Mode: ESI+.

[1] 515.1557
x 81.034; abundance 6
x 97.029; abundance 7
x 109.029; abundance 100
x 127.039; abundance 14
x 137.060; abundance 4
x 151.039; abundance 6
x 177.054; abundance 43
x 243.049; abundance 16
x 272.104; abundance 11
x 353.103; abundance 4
Formula candidates: C26H27O11+ 0.78; C27H31O6S2+ 0.11. Assuming C26H27O11+: fragments: 353.103 C20H17O6+, 177.054 C10H9O3+, 151.039 C8H7O3+, 137.060 C8H9O2+, 127.039 C6H7O3+, 109.029 C6H5O2+, 97.029 C5H5O2+, 81.034 C5H5O+. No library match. Elutes at 4.8 min.

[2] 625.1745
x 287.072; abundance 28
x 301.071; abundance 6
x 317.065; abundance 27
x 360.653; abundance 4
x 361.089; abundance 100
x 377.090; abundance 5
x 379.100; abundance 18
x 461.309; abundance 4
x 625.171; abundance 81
Ion C26H34NaO16+, likely [M+Na]+ of C26H34O16; structure open. Class: Cinnamic acids and derivatives. Elutes at 4.9 min.
Peaks:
- m/z 625.171 precursor
- m/z 379.100 C16H20NaO9+
- m/z 361.089 C16H18NaO8+
- m/z 301.071 C16H13O6+
- m/z 287.072 C10H16NaO8+

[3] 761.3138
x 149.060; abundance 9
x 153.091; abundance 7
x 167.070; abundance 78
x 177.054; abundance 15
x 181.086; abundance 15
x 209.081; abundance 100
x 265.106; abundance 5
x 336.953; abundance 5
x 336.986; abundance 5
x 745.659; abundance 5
Best ion formula, uncertain: C37H49N2O15+. This ion alone may not settle the call. Elutes at 4.9 min.
Peaks:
- m/z 209.081 C11H13O4+
- m/z 181.086 C10H13O3+
- m/z 177.054 C10H9O3+
- m/z 167.070 C9H11O3+
- m/z 153.091 C9H13O2+
- m/z 149.060 C9H9O2+

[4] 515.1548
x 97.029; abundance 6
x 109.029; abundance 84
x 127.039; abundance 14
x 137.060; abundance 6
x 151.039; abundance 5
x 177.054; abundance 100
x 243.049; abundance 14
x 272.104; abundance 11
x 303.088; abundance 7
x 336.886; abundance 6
Best ion formula, uncertain: C26H27O11+. Elutes at 5.0 min.
Peaks:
- m/z 272.104 C16H16O4+•
- m/z 177.054 C10H9O3+
- m/z 151.039 C8H7O3+
- m/z 137.060 C8H9O2+
- m/z 127.039 C6H7O3+
- m/z 109.029 C6H5O2+
- m/z 97.029 C5H5O2+

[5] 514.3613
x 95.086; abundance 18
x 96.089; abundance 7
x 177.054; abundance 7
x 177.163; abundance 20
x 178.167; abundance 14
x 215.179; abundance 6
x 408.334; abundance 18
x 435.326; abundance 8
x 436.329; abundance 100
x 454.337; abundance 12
Best ion formula, uncertain: C32H49O5+. The selected precursor is its M+1 isotope peak. Elutes at 5.0 min.

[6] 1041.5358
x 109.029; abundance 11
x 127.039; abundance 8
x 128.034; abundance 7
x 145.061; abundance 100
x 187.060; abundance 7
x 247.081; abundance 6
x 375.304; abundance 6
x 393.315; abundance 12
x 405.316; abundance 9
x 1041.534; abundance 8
By mass alone: 145.061 C5H9N2O3+, 128.034 C5H6NO3+, 109.029 C6H5O2+. No confident formula. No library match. Elutes at 5.0 min.

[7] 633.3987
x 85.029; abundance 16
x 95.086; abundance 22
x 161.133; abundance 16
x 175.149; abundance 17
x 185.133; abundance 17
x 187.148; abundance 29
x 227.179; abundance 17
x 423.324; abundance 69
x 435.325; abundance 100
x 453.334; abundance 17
Best ion formula, uncertain: C36H57O9+. Elutes at 5.1 min.
Peaks:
- m/z 453.334 C30H45O3+
- m/z 435.325 C30H43O2+
- m/z 423.324 C29H43O2+
- m/z 227.179 C17H23+
- m/z 187.148 C14H19+
- m/z 185.133 C14H17+
- m/z 175.149 C13H19+
- m/z 161.133 C12H17+
- m/z 95.086 C7H11+
- m/z 85.029 C4H5O2+

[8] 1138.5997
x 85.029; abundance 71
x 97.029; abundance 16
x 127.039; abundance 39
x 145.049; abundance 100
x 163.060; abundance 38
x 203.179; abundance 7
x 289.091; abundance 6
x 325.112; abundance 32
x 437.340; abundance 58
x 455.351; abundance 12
[M+NH4]+ of C54H88O24; a weak lead is CC1(C)CCC2(C(=O)OC3OC(CO)C(O)C(O)C3O)C(O)CC3(C)C(=CCC4C5(C)CCC(OC6OC(CO)C(O)C(OC7OC(CO)C(O)C(OC8OC(CO)C(O)C(O)C8O)C7O)C6O)C(C)(C)C5CCC43C)C2C1 or something close to it. Class: Prenol lipids. Elutes at 5.1 min.
Peaks:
- m/z 455.351 C30H47O3+
- m/z 437.340 C30H45O2+
- m/z 325.112 C12H21O10+
- m/z 289.091 C12H17O8+
- m/z 203.179 C15H23+
- m/z 163.060 C6H11O5+
- m/z 145.049 C6H9O4+
- m/z 127.039 C6H7O3+
- m/z 97.029 C5H5O2+
- m/z 85.029 C4H5O2+

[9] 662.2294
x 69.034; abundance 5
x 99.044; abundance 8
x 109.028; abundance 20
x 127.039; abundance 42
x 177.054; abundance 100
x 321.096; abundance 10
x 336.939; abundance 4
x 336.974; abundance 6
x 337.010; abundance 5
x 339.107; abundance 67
[M+NH4]+ of C28H36O17; a weak lead is COc1cc(C=CC(=O)OC2C(O)C(CO)OC2(COC(C)=O)OC2OC(COC(C)=O)C(O)C(O)C2OC(C)=O)ccc1O or something close to it. Class: Carboxylic acids and derivatives. Elutes at 5.1 min.
Peaks:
- m/z 339.107 C16H19O8+
- m/z 321.096 C16H17O7+
- m/z 177.054 C10H9O3+
- m/z 127.039 C6H7O3+
- m/z 109.028 C6H5O2+
- m/z 99.044 C5H7O2+
- m/z 69.034 C4H5O+

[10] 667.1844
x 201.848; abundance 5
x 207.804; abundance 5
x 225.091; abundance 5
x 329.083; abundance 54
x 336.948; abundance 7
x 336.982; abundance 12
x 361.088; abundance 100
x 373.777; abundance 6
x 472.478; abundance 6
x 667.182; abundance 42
Best ion formula, uncertain: C28H36NaO17+. Elutes at 5.1 min.
Peaks:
- m/z 667.182 precursor
- m/z 361.088 C16H18NaO8+
- m/z 329.083 C12H18NaO9+
- m/z 225.091 C15H13O2+

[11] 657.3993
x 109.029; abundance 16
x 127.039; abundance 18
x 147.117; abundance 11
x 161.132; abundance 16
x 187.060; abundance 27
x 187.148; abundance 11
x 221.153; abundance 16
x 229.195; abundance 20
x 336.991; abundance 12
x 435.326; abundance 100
Best ion formula, uncertain: C38H57O9+. Elutes at 5.2 min.
Peaks:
- m/z 435.326 C30H43O2+
- m/z 229.195 C17H25+
- m/z 221.153 C14H21O2+
- m/z 187.148 C14H19+
- m/z 187.060 C8H11O5+
- m/z 161.132 C12H17+
- m/z 147.117 C11H15+
- m/z 127.039 C6H7O3+
- m/z 109.029 C6H5O2+

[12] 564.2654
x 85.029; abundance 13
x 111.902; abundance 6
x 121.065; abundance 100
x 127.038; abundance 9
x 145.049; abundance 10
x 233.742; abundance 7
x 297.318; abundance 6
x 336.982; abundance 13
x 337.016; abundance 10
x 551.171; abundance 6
Ion C25H42NO13+, likely [M+NH4]+ of C25H38O13; structure open. Elutes at 5.3 min.
Peaks:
- m/z 145.049 C6H9O4+
- m/z 127.038 C6H7O3+
- m/z 121.065 C8H9O+
- m/z 85.029 C4H5O2+

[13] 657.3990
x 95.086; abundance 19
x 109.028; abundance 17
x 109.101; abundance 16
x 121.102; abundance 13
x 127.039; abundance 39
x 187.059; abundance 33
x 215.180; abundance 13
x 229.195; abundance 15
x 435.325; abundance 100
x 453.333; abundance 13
Best ion formula, uncertain: C38H57O9+. Elutes at 5.3 min.
Peaks:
- m/z 435.325 C30H43O2+
- m/z 229.195 C17H25+
- m/z 215.180 C16H23+
- m/z 187.059 C8H11O5+
- m/z 127.039 C6H7O3+
- m/z 121.102 C9H13+
- m/z 109.101 C8H13+
- m/z 109.028 C6H5O2+
- m/z 95.086 C7H11+

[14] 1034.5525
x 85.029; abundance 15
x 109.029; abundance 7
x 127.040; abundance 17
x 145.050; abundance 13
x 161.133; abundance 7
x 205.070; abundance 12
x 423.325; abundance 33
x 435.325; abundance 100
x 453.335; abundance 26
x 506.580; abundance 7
Best ion formula, uncertain: C50H84NO21+. This ion alone may not settle the call. Elutes at 5.4 min.
Peaks:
- m/z 453.335 C30H45O3+
- m/z 435.325 C30H43O2+
- m/z 423.325 C29H43O2+
- m/z 205.070 C8H13O6+
- m/z 161.133 C12H17+
- m/z 145.050 C6H9O4+
- m/z 127.040 C6H7O3+
- m/z 109.029 C6H5O2+
- m/z 85.029 C4H5O2+

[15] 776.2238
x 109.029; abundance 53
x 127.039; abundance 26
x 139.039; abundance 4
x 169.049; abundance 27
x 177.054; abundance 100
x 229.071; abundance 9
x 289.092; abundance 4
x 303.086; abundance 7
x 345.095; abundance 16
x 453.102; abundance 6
By mass alone: 127.039 C6H7O3+, 109.029 C6H5O2+. No confident formula. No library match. Elutes at 5.5 min.

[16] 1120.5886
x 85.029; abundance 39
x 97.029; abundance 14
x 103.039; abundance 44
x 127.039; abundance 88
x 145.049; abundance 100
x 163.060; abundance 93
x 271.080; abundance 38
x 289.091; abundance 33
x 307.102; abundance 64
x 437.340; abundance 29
Best ion formula, uncertain: C54H90NO23+. Elutes at 5.6 min.
Peaks:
- m/z 437.340 C30H45O2+
- m/z 307.102 C12H19O9+
- m/z 289.091 C12H17O8+
- m/z 271.080 C12H15O7+
- m/z 163.060 C6H11O5+
- m/z 145.049 C6H9O4+
- m/z 127.039 C6H7O3+
- m/z 103.039 C4H7O3+
- m/z 97.029 C5H5O2+
- m/z 85.029 C4H5O2+

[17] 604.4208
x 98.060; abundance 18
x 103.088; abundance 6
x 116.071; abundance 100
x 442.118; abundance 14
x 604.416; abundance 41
Ion C35H58NO7+, likely [M+H]+ of C35H57NO7; structure open. A better scan would help confirm this. Elutes at 5.7 min.
Structure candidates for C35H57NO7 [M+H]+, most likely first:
- CC(C)(O)C(O)C1CCC2C(CC3C4CCC5C(C)(C)C(OC6CN(CCC(=O)O)CCO6)CCC56CC46CCC23C)O1, p=0.10
- something else, p=0.90
Peaks:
- m/z 604.416 precursor
- m/z 116.071 C5H10NO2+
- m/z 98.060 C5H8NO+

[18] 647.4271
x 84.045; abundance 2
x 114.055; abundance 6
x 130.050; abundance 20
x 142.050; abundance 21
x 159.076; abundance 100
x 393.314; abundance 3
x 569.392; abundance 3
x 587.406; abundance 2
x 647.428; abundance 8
Best ion formula, uncertain: C36H59N2O8+. Class: Carboxylic acids and derivatives. Elutes at 5.8 min.
Peaks:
- m/z 647.428 precursor
- m/z 159.076 C6H11N2O3+
- m/z 142.050 C6H8NO3+
- m/z 130.050 C5H8NO3+
- m/z 114.055 C5H8NO2+

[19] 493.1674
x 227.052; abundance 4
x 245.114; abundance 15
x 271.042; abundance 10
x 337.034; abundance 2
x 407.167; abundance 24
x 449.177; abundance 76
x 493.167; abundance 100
Ion C22H30NaO11+, likely [M+Na]+ of C22H30O11; structure open. Elutes at 6.1 min.
Peaks:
- m/z 493.167 precursor
- m/z 449.177 C21H30NaO9+
- m/z 407.167 C19H28NaO8+
- m/z 271.042 C9H12NaO8+
- m/z 245.114 C13H18NaO3+
- m/z 227.052 C8H12NaO6+

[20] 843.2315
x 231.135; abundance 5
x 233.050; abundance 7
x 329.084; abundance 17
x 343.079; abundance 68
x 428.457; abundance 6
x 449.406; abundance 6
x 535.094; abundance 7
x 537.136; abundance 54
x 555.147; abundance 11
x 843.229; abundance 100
Ion C38H44NaO20+, likely [M+Na]+ of C38H44O20; structure open. Class: Carboxylic acids and derivatives. Elutes at 6.2 min.
Structure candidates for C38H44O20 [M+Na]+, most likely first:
- Smiglaside C (Not validated), COc1cc(C=CC(=O)OCC2OC(CO)(OC3OC(COC(C)=O)C(OC(C)=O)C(O)C3OC(C)=O)C(OC(=O)C=Cc3ccc(O)c(OC)c3)C2O)ccc1O, p=0.23
- COc1cc(C=CC(=O)OCC2OC(CO)(OC3OC(COC(C)=O)C(O)C(OC(C)=O)C3OC(C)=O)C(OC(=O)C=Cc3ccc(O)c(OC)c3)C2O)ccc1O (in silico), p=0.03
- something else, p=0.74
Peaks:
- m/z 843.229 precursor
- m/z 555.147 C26H28NaO12+
- m/z 537.136 C26H26NaO11+
- m/z 343.079 C16H16NaO7+
- m/z 329.084 C12H18NaO9+
- m/z 233.050 C5H13O10+
- m/z 231.135 C13H20NaO2+

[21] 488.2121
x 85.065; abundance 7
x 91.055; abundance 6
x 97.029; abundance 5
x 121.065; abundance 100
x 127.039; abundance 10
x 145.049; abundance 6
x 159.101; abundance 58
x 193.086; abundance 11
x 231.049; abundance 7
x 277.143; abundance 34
Best ion formula, uncertain: C22H34NO11+. Elutes at 6.2 min.
Peaks:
- m/z 277.143 C16H21O4+
- m/z 231.049 C9H11O7+
- m/z 193.086 C11H13O3+
- m/z 159.101 C8H15O3+
- m/z 145.049 C6H9O4+
- m/z 127.039 C6H7O3+
- m/z 121.065 C8H9O+
- m/z 97.029 C5H5O2+
- m/z 91.055 C7H7+
- m/z 85.065 C5H9O+

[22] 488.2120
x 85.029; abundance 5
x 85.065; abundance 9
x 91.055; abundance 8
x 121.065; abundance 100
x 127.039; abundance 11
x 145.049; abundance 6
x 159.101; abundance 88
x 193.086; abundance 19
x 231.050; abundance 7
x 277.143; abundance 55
Best ion formula, uncertain: C22H34NO11+. Elutes at 6.2 min.
Peaks:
- m/z 277.143 C16H21O4+
- m/z 231.050 C9H11O7+
- m/z 193.086 C11H13O3+
- m/z 159.101 C8H15O3+
- m/z 145.049 C6H9O4+
- m/z 127.039 C6H7O3+
- m/z 121.065 C8H9O+
- m/z 91.055 C7H7+
- m/z 85.065 C5H9O+
- m/z 85.029 C4H5O2+

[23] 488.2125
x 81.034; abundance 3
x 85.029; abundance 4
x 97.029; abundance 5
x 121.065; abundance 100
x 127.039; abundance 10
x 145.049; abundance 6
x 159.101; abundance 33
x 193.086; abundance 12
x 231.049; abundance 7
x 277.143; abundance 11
Best ion formula, uncertain: C22H34NO11+. Elutes at 6.2 min.
Peaks:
- m/z 277.143 C16H21O4+
- m/z 193.086 C11H13O3+
- m/z 159.101 C8H15O3+
- m/z 145.049 C6H9O4+
- m/z 127.039 C6H7O3+
- m/z 121.065 C8H9O+
- m/z 97.029 C5H5O2+

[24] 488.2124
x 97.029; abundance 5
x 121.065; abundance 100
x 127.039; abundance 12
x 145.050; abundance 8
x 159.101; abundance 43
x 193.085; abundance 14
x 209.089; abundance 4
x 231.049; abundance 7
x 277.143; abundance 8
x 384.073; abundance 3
Best ion formula, uncertain: C22H34NO11+. Elutes at 6.2 min.
Peaks:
- m/z 277.143 C16H21O4+
- m/z 193.085 C11H13O3+
- m/z 159.101 C8H15O3+
- m/z 145.050 C6H9O4+
- m/z 127.039 C6H7O3+
- m/z 121.065 C8H9O+
- m/z 97.029 C5H5O2+

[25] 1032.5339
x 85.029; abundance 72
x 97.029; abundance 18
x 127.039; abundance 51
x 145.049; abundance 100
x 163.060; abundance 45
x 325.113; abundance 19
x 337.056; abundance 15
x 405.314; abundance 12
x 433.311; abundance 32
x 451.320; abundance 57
Best ion formula, uncertain: C50H80NO21+. The selected precursor is its M+2 isotope peak. Elutes at 6.3 min.

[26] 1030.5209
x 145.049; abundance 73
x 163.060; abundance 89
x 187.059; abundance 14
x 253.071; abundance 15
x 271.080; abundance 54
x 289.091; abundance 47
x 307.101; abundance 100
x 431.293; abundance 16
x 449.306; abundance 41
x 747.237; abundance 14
Best ion formula, uncertain: C50H80NO21+. Elutes at 6.3 min.
Peaks:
- m/z 747.237 C32H43O20+
- m/z 449.306 C30H41O3+
- m/z 431.293 C30H39O2+
- m/z 307.101 C12H19O9+
- m/z 289.091 C12H17O8+
- m/z 271.080 C12H15O7+
- m/z 253.071 C12H13O6+
- m/z 187.059 C8H11O5+
- m/z 163.060 C6H11O5+
- m/z 145.049 C6H9O4+

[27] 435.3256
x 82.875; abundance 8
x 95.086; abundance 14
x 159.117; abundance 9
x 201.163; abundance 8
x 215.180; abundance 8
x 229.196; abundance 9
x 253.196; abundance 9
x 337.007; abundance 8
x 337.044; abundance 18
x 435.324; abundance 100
Best ion formula, uncertain: C30H43O2+. Elutes at 6.3 min.
Peaks:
- m/z 435.324 precursor
- m/z 253.196 C19H25+
- m/z 229.196 C17H25+
- m/z 215.180 C16H23+
- m/z 201.163 C15H21+
- m/z 159.117 C12H15+
- m/z 95.086 C7H11+

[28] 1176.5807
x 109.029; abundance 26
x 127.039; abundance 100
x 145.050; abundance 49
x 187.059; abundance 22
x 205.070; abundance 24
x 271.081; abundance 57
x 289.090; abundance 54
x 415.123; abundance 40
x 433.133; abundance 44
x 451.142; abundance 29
Best ion formula, uncertain: C56H90NO25+. Class: Prenol lipids. Elutes at 6.4 min.
Peaks:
- m/z 451.142 C28H21NO5+•
- m/z 433.133 C18H25O12+
- m/z 415.123 C18H23O11+
- m/z 271.081 C12H15O7+
- m/z 205.070 C8H13O6+
- m/z 187.059 C8H11O5+
- m/z 145.050 C6H9O4+
- m/z 127.039 C6H7O3+
- m/z 109.029 C6H5O2+

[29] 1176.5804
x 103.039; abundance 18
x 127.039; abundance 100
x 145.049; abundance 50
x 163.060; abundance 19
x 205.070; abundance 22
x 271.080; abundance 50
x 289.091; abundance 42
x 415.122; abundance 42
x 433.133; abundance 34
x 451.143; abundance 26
Ion C56H90NO25+, likely [M+NH4]+ of C56H86O25; structure open. Class: Prenol lipids. Elutes at 6.4 min.
Peaks:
- m/z 451.143 C18H27O13+
- m/z 433.133 C18H25O12+
- m/z 415.122 C18H23O11+
- m/z 289.091 C12H17O8+
- m/z 271.080 C12H15O7+
- m/z 205.070 C8H13O6+
- m/z 163.060 C6H11O5+
- m/z 145.049 C6H9O4+
- m/z 127.039 C6H7O3+
- m/z 103.039 C4H7O3+

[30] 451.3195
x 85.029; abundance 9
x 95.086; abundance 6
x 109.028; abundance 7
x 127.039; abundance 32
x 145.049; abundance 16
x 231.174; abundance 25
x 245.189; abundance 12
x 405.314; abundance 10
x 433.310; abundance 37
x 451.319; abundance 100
Precursor loses H2O to 433.310, CH2O2 to 405.314. Formula candidates: C30H43O3+ 0.89. Assuming C30H43O3+: main product ions: 433.310 C30H41O2+, 405.314 C29H41O+, 245.189 C17H25O+, 231.174 C16H23O+, 127.039 C6H7O3+, 109.028 C6H5O2+, 95.086 C7H11+, 85.029 C4H5O2+. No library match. Elutes at 6.4 min.

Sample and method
Sample origin: Hechtia texensis
Acquired on: Orbitrap Fusion
Sample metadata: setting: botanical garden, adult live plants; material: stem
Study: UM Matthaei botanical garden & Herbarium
